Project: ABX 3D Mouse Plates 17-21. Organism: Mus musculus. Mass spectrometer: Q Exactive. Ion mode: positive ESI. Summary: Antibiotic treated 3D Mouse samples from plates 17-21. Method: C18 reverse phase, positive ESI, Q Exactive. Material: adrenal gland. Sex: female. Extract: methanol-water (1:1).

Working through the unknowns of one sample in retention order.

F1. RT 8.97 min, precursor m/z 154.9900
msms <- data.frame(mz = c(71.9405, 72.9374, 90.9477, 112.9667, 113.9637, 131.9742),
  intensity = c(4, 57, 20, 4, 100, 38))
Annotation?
Likely inorganic or metal-containing ion. Confidence 0.80.

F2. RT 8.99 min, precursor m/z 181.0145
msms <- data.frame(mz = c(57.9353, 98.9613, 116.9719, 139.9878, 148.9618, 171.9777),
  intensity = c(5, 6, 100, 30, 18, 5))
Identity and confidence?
Likely inorganic or metal-containing ion. Confidence 0.80.

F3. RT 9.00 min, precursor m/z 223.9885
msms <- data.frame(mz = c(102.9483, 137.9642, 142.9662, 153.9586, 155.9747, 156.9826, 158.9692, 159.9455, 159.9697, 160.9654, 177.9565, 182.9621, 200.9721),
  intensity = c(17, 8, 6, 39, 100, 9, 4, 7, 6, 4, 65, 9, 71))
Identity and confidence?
Likely inorganic or metal-containing ion. Confidence 0.80.

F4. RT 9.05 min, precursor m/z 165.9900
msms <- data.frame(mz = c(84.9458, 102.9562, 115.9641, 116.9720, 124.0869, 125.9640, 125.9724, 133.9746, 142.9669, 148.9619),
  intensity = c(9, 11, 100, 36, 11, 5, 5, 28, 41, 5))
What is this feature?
Likely inorganic or metal-containing ion. Confidence 0.80.

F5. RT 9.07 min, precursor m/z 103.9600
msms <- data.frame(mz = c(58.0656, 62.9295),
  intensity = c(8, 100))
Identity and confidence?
Likely inorganic or metal-containing ion. A better scan would help confirm this. Confidence 0.78.

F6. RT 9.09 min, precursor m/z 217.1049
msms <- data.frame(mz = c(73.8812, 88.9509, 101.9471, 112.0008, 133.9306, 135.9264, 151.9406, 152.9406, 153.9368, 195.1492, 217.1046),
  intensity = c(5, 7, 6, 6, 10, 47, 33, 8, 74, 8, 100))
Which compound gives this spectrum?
Likely inorganic or metal-containing ion. Confidence 0.80.

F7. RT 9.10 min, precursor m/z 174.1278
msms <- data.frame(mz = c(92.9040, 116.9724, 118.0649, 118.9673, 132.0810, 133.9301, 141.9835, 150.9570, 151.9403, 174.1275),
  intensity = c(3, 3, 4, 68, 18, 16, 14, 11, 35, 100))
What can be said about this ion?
Best ion formula, uncertain: C12H16N+. A better scan would help confirm this. Some main peaks are unassigned, so the spectrum may be mixed.

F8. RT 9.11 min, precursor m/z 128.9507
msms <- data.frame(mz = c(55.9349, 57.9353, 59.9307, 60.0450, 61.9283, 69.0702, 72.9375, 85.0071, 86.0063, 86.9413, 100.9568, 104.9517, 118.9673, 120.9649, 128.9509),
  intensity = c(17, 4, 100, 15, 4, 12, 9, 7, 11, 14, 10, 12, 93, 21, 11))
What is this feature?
Likely inorganic or metal-containing ion. Confidence 0.80.

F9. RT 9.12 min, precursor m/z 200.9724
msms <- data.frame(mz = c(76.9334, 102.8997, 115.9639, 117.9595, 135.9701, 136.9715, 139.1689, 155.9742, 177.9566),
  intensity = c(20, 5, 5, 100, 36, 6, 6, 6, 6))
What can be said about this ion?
Likely inorganic or metal-containing ion. Confidence 0.80.

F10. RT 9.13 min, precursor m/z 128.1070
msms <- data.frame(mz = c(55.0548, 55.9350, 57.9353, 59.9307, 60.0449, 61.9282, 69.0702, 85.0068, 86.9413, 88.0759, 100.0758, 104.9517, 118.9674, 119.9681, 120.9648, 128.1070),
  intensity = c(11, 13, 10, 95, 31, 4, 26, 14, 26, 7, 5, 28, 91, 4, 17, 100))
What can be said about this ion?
Best ion formula, uncertain: C7H14NO+. Some main peaks are unassigned, so the spectrum may be mixed.

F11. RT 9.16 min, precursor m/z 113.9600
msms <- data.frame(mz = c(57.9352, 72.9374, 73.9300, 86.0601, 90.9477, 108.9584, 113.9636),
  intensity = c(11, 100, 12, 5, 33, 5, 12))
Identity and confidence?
Likely inorganic or metal-containing ion. Confidence 0.80.

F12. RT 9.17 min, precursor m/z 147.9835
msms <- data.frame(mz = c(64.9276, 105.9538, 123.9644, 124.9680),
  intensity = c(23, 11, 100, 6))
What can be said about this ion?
Likely inorganic or metal-containing ion. Confidence 0.80.

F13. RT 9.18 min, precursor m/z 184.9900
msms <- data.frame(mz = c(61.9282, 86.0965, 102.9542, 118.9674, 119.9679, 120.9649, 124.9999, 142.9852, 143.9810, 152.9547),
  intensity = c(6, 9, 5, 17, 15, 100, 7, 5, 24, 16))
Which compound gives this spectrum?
Likely inorganic or metal-containing ion. Confidence 0.80.

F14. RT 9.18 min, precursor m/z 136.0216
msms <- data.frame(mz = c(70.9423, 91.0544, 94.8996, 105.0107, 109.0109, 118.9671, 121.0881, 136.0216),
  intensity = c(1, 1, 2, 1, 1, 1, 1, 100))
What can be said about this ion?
Best ion formula, uncertain: C7H6NS+.

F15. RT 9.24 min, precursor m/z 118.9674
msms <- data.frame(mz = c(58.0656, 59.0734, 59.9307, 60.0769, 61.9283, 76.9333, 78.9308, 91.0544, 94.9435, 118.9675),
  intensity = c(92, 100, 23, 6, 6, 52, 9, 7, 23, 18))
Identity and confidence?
Likely inorganic or metal-containing ion. Confidence 0.80.

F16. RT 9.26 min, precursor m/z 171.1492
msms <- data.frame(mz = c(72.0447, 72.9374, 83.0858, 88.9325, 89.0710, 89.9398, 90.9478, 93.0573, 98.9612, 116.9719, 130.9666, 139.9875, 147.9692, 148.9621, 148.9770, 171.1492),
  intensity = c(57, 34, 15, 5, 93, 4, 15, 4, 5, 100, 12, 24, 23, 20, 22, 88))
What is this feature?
Composition C9H19N2O+; not identified further. A better scan would help confirm this.

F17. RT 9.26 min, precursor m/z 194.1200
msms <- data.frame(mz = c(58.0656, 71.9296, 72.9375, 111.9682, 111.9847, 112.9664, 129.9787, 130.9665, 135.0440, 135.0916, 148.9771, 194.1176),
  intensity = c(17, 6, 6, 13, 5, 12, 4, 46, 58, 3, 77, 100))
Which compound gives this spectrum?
Likely formula C11H15NO2 ([M+H]+, ion C11H16NO2+).

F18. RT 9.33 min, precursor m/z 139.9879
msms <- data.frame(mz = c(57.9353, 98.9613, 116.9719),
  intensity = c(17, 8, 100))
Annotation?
Likely inorganic or metal-containing ion. Confidence 0.80.

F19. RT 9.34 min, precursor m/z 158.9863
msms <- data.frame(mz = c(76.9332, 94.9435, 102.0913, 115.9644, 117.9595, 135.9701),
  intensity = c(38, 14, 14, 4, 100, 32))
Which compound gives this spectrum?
Likely inorganic or metal-containing ion. Confidence 0.80.

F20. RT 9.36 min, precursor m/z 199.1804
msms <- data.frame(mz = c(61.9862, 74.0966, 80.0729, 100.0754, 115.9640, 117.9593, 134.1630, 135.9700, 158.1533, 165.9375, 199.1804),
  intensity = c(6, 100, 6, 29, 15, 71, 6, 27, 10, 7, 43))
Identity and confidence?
Likely formula C11H22N2O ([M+H]+, ion C11H23N2O+). Confidence 0.76.
Fragment ions: 199.1804 = C11H23N2O+ (precursor); 158.1533 = C9H20NO+ (C2H3N lost); 100.0754 = C5H10NO+ (C6H13N lost); 74.0966 = C4H12N+ (C7H11NO lost)
Ranked candidates for C11H22N2O [M+H]+: 3-cyclohexyl-1,1-diethylurea, CCN(CC)C(=O)NC1CCCCC1: 0.49; something else: 0.51

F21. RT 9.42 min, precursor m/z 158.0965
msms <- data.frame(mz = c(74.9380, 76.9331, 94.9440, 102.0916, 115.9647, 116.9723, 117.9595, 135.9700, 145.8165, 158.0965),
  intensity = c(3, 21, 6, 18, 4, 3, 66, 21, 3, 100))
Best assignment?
Likely inorganic or metal-containing ion. Confidence 0.80.

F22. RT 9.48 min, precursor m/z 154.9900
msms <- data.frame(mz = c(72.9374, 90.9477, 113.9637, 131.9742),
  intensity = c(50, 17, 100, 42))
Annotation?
Likely inorganic or metal-containing ion. Confidence 0.80.

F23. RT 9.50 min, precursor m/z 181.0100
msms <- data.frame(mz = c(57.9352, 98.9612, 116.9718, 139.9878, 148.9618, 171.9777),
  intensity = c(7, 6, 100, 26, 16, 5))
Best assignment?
Likely inorganic or metal-containing ion. Confidence 0.80.

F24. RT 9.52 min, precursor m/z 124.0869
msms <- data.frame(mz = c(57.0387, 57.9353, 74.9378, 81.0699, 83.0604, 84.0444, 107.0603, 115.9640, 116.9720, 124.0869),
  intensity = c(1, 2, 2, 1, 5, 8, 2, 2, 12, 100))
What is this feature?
Best ion formula, uncertain: C6H10N3+.

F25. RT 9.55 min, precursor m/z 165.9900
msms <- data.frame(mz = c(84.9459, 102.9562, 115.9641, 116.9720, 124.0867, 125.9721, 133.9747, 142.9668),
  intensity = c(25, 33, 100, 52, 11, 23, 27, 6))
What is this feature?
Likely inorganic or metal-containing ion. Confidence 0.80.
